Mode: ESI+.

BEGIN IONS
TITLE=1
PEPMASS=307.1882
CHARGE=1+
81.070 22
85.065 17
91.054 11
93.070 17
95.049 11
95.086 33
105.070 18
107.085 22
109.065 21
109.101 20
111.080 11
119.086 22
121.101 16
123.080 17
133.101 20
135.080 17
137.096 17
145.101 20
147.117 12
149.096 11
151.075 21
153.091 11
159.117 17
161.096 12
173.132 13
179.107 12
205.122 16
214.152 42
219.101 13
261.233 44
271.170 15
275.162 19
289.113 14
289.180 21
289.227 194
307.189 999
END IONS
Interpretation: Ion formula probably C16H28NaO4+. Elutes at 540 s.

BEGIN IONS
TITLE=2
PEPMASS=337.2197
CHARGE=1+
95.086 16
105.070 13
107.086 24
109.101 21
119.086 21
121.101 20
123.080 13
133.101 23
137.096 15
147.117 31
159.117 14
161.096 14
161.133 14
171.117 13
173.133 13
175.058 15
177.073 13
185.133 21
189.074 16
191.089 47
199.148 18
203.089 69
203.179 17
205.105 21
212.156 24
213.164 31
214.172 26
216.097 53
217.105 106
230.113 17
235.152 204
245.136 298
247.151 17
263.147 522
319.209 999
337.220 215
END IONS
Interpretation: Neutral losses: H2O to 319.209. Formula candidates: C20H33O2S+ (73% of fragment height). Under C20H33O2S+: main product ions: 319.209 C20H31OS+, 263.147 C16H23OS+, 235.152 C15H23S+, 191.089 C12H15S+. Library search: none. Elutes at 548 s.

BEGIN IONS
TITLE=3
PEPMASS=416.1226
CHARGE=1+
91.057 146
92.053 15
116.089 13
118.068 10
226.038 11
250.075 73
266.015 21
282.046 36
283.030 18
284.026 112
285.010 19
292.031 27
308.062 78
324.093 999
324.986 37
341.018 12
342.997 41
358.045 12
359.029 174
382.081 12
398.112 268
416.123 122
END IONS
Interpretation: Neutral losses: H2O to 398.112. Formula candidates: C14H26NO11S+ (73% of fragment height). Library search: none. Elutes at 540 s.

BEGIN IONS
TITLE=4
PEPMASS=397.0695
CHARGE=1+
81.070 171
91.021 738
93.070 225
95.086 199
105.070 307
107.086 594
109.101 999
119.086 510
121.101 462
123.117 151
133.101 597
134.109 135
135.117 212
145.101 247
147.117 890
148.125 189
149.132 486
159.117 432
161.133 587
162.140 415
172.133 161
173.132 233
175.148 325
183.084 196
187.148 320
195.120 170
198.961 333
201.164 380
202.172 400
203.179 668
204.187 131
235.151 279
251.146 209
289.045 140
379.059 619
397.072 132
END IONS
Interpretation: Neutral losses: H2O to 379.059. By mass alone: 173.132 C13H17+, 172.133 C9H18NO2+, 161.133 C12H17+, 159.117 C12H15+, 149.132 C11H17+, 147.117 C11H15+, 145.101 C11H13+, 135.117 C10H15+, 133.101 C10H13+, 123.117 C9H15+, 121.101 C9H13+, 119.086 C9H11+, 109.101 C8H13+, 107.086 C8H11+, 105.070 C8H9+, 95.086 C7H11+, 93.070 C7H9+, 81.070 C6H9+. Formula candidates: C16H22BrN4OS+ (90% of fragment height). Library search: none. Elutes at 549 s.

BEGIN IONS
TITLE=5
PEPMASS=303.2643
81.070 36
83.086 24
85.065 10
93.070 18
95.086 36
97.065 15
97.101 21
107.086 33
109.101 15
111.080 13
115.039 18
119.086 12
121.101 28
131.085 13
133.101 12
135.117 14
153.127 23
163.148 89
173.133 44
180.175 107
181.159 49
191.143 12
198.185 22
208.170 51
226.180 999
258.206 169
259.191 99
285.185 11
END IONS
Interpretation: Ion formula probably C16H35N2O3+. Elutes at 551 s.
Peak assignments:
258.206: C14H28NO3+ (C2H7N lost)
226.180: C13H24NO2+ (C3H11NO lost)
208.170: C13H22NO+ (C3H13NO2 lost)
163.148: C12H19+

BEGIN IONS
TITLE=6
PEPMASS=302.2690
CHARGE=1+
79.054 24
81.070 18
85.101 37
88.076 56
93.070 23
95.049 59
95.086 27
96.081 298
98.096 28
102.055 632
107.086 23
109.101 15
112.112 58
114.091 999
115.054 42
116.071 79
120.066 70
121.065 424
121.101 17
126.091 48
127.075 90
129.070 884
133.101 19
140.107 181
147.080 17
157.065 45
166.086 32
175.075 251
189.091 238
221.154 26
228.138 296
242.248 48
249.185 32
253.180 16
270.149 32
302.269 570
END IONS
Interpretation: [M+H]+ of C17H35NO3; probably CCCCCCCCCCCCCNC(C(=O)O)C(C)O or a near isomer. Elutes at 545 s.
Possible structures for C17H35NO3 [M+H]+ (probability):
CCCCCCCCCCCCCNC(C(=O)O)C(C)O (16%)
none of these (84%)
Peak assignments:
302.269: C17H36NO3+ precursor
242.248: C15H32NO+ (C2H4O2 lost)
140.107: C8H14NO+
127.075: C7H11O2+
126.091: C7H12NO+
121.065: C8H9O+
120.066: C4H10NO3+
116.071: C5H10NO2+
114.091: C6H12NO+
112.112: C7H14N+
102.055: C4H8NO2+
96.081: C6H10N+
95.049: C6H7O+
88.076: C4H10NO+

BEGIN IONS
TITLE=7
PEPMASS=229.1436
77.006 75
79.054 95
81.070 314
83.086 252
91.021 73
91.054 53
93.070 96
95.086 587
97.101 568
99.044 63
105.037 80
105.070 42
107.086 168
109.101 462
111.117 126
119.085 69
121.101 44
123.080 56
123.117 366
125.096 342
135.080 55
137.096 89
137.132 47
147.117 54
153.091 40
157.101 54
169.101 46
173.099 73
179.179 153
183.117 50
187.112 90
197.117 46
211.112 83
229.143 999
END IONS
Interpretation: C12H21O4+; most likely C12H20O4 as [M+H]+. No structure assigned. Elutes at 545 s.
Peak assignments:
229.143: C12H21O4+ precursor
197.117: C11H17O3+ (CH4O lost)
157.101: C12H13+ (H8O4 lost)
153.091: C9H13O2+ (C3H8O2 lost)
147.117: C11H15+ (CH6O4 lost)
137.132: C10H17+ (C2H4O4 lost)
137.096: C9H13O+ (C3H8O3 lost)
135.080: C9H11O+ (C3H10O3 lost)
125.096: C8H13O+
123.117: C9H15+
123.080: C8H11O+
121.101: C9H13+
119.085: C9H11+
111.117: C8H15+
109.101: C8H13+
107.086: C8H11+
105.070: C8H9+
99.044: C5H7O2+
97.101: C7H13+
95.086: C7H11+
93.070: C7H9+
91.054: C7H7+
83.086: C6H11+
81.070: C6H9+
79.054: C6H7+

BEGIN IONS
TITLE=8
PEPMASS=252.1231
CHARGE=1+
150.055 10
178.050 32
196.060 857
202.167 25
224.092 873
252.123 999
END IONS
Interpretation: Likely CCOC(=O)c1cc(C(=O)OCC)c(C)nc1C (C13H17NO4, [M+H]+). Class: Pyridines and derivatives. Elutes at 548 s.
Possible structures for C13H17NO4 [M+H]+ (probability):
CCOC(=O)c1cc(C(=O)OCC)c(C)nc1C (73%)
diethyl 2-ethylpyridine-3,5-dicarboxylate, CCOC(=O)c1cnc(CC)c(C(=O)OCC)c1 (8%)
none of these (19%)
Peak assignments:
252.123: C13H18NO4+ precursor
224.092: C11H14NO4+ (C2H4 lost)
196.060: C9H10NO4+ (C4H8 lost)

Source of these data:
Source given for the study: environmental samples
Mass spectrometer: Q Exactive
Study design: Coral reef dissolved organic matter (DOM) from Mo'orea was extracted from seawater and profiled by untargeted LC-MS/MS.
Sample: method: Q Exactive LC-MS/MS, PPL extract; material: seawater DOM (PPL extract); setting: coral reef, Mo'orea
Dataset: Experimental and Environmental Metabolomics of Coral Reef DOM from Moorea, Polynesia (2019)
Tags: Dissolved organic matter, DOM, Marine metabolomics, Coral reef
